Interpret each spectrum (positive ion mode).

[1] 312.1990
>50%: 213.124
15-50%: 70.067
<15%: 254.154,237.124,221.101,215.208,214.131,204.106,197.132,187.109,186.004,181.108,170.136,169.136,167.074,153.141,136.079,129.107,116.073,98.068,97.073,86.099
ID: Best ion formula, uncertain: C20H26NO2+. This scan alone may not settle the call. Some main peaks are unassigned, so the spectrum may be mixed. Elutes at 1.7 min.

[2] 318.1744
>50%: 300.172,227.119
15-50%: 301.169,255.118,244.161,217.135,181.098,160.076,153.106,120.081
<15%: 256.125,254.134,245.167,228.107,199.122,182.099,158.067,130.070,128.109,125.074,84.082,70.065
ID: Best ion formula, uncertain: C18H24NO4+. This scan alone may not settle the call. Some main peaks are unassigned, so the spectrum may be mixed. Elutes at 2.0 min.

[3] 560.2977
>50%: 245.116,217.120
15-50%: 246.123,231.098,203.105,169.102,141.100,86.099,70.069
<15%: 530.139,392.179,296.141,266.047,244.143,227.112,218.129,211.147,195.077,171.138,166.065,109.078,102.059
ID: C24H42N5O10+; most likely C24H41N5O10 as [M+H]+. No structure assigned. Class: Polypeptides. This scan alone may not settle the call. Estimated probability 0.83. Elutes at 2.2 min.
Assigned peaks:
  m/z 166.065 C12H8N+
  m/z 169.102 C13H13+
  m/z 171.138 C10H19O2+
  m/z 195.077 C9H11N2O3+
  m/z 211.147 C16H19+
  m/z 218.129 C12H16N3O+
  m/z 231.098 C9H15N2O5+
  m/z 246.123 C13H16N3O2+
  m/z 392.179 C14H26N5O8+ loss of C10H16O2
Chance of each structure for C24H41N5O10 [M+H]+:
  CCC(C)C(NC(=O)C(CCC(=O)O)NC(=O)C(N)C(C)O)C(=O)N1CCCC1C(=O)NC(C(=O)O)C(C)O (in silico): 10%
  CC(C)CC(NC(=O)C(CCC(=O)O)NC(=O)C(N)C(C)O)C(=O)N1CCCC1C(=O)NC(C(=O)O)C(C)O (in silico): 6%
  other: 84%

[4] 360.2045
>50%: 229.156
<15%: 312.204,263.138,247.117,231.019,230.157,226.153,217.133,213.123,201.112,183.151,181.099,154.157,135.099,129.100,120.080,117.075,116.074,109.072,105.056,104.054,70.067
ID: Best ion formula, uncertain: C17H30NO7+. The call may need more than this one scan. Some main peaks are unassigned, so the spectrum may be mixed. Elutes at 2.2 min.

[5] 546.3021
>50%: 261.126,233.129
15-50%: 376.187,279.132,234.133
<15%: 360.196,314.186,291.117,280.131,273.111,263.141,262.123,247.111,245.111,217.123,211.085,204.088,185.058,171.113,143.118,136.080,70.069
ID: [M+H]+ of C27H39N5O7; a weak lead is CC(N)C(=O)NC(C(=O)N1CCCC1C(=O)NC(Cc1ccc(O)cc1)C(=O)N1CCCC1C(=O)O)C(C)C or something close to it. Class: Polypeptides. Estimated probability 0.60. Elutes at 2.3 min.
Assigned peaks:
  m/z 143.118 C7H15N2O+
  m/z 171.113 C8H15N2O2+
  m/z 217.123 C14H17O2+
  m/z 233.129 C13H17N2O2+
  m/z 262.123 C18H16NO+
Chance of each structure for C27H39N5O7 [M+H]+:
  CC(N)C(=O)NC(C(=O)N1CCCC1C(=O)NC(Cc1ccc(O)cc1)C(=O)N1CCCC1C(=O)O)C(C)C: 60%
  other: 40%

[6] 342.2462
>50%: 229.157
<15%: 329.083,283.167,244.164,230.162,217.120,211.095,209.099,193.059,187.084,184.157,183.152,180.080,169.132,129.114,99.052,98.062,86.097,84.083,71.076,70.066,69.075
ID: Best ion formula, uncertain: C22H32NO2+. This scan alone may not settle the call. Estimated probability 0.70. Elutes at 2.4 min.
Assigned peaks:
  m/z 70.066 C4H8N+
  m/z 86.097 C5H12N+
  m/z 229.157 C16H21O+ loss of C6H11NO

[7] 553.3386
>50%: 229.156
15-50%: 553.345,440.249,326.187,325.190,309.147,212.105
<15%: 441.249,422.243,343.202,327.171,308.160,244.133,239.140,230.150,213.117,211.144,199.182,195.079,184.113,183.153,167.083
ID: Best ion formula, uncertain: C26H45N6O7+. This scan alone may not settle the call. Estimated probability 0.55. Elutes at 2.4 min.
Assigned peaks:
  m/z 167.083 C8H11N2O2+
  m/z 184.113 C13H14N+
  m/z 195.079 C14H11O+
  m/z 199.182 C11H23N2O+
  m/z 211.144 C11H19N2O2+
  m/z 213.117 C5H17N4O5+
  m/z 230.150 C10H20N3O3+
  m/z 244.133 C15H18NO2+
  m/z 309.147 C15H21N2O5+
  m/z 325.190 C15H25N4O4+
Chance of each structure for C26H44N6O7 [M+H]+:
  CC(C)CC(N)C(=O)N1CCCC1C(=O)NC(C(=O)N1CCCC1C(=O)NC(CCC(N)=O)C(=O)O)C(C)C: 26%
  CCC(C)C(N)C(=O)N1CCCC1C(=O)NC(C(=O)N1CCCC1C(=O)NC(CCC(N)=O)C(=O)O)C(C)C (in silico): 3%
  other: 71%

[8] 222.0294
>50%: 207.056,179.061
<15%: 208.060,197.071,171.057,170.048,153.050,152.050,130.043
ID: Reads as calcium adduct ion (CaC9H12NOS+). Estimated probability 0.74. Elutes at 3.4 min.

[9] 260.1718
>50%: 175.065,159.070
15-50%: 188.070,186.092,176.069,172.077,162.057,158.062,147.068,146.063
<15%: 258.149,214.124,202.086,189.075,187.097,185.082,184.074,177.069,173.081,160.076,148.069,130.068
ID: Reads as calcium adduct ion (CaC15H26N+). Estimated probability 0.82. Elutes at 3.5 min.

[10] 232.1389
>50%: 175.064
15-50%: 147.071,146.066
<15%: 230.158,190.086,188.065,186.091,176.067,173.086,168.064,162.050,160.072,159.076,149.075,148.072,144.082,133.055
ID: Reads as calcium adduct ion (CaC13H22N+). This scan alone may not settle the call. Estimated probability 0.60. Elutes at 3.5 min.

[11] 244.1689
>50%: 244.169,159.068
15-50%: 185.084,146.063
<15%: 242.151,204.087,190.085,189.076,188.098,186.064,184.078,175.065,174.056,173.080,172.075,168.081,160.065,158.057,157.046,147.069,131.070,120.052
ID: Best ion formula, uncertain: C16H22NO+. This scan alone may not settle the call. Elutes at 3.6 min.

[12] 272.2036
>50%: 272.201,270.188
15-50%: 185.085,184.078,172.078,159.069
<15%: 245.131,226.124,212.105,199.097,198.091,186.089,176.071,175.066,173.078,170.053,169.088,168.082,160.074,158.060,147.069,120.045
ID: Best ion formula, uncertain: C18H26NO+. This scan alone may not settle the call. Elutes at 3.9 min.

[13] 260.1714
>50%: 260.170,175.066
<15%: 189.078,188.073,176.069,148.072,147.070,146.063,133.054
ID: Reads as calcium adduct ion (CaC15H26N+). This scan alone may not settle the call. Estimated probability 0.62. Elutes at 4.1 min.

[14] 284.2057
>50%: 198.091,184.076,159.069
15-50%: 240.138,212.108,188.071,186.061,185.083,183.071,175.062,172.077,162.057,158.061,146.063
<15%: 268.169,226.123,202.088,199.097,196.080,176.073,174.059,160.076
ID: Reads as calcium adduct ion (CaC15H32O2+). This scan alone may not settle the call. Estimated probability 0.61. Elutes at 4.4 min.

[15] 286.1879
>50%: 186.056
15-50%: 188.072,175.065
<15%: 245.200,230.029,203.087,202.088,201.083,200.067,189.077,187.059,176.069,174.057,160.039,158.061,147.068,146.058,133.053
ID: Reads as calcium adduct ion (CaC15H29NNa+). Estimated probability 0.79. Elutes at 5.1 min.

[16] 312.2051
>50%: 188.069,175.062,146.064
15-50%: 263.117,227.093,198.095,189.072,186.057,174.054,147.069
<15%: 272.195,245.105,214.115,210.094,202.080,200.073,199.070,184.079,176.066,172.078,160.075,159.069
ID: Reads as calcium adduct ion (CaC13H33N2O2Na+). Estimated probability 0.59. Elutes at 5.1 min.

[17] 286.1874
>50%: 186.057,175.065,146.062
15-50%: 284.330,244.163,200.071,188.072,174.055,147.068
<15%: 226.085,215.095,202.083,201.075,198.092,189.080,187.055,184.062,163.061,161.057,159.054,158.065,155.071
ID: Reads as calcium adduct ion (CaC15H29NNa+). Estimated probability 0.79. Elutes at 5.4 min.

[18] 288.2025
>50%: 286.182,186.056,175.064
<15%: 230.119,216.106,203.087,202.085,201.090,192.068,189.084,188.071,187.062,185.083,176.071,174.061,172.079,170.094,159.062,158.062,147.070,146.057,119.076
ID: Reads as calcium adduct ion (CaC17H30N+). Estimated probability 0.56. Elutes at 5.7 min.

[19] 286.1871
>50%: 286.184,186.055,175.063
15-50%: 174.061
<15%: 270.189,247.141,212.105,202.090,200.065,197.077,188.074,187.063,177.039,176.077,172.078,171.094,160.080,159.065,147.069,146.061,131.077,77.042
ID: Reads as calcium adduct ion (CaC17H28N+). This scan alone may not settle the call. Estimated probability 0.66. Elutes at 5.8 min.

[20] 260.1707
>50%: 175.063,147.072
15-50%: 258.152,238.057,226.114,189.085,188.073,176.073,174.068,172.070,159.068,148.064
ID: Reads as calcium adduct ion (CaC15H26N+). This scan alone may not settle the call. Estimated probability 0.68. Elutes at 6.7 min.

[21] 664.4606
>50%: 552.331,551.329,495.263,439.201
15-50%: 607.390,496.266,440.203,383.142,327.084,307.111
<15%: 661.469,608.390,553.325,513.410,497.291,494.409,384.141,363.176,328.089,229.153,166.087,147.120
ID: Best ion formula, uncertain: C42H64O4P+. The selected precursor is its M+1 isotope peak. Estimated probability 0.80. Elutes at 6.8 min.

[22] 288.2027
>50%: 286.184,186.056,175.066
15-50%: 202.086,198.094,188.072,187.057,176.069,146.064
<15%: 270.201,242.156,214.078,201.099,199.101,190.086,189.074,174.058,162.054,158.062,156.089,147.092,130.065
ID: Reads as calcium adduct ion (CaC17H30N+). Estimated probability 0.56. Elutes at 6.8 min.

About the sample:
Organism: Pseudomonas aeruginosa
Instrument: microTOF LC
Study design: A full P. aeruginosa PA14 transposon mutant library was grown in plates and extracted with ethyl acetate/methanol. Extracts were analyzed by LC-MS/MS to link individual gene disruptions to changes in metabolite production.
Extract: ethyl acetate/methanol
Strain: PA14
Genotype: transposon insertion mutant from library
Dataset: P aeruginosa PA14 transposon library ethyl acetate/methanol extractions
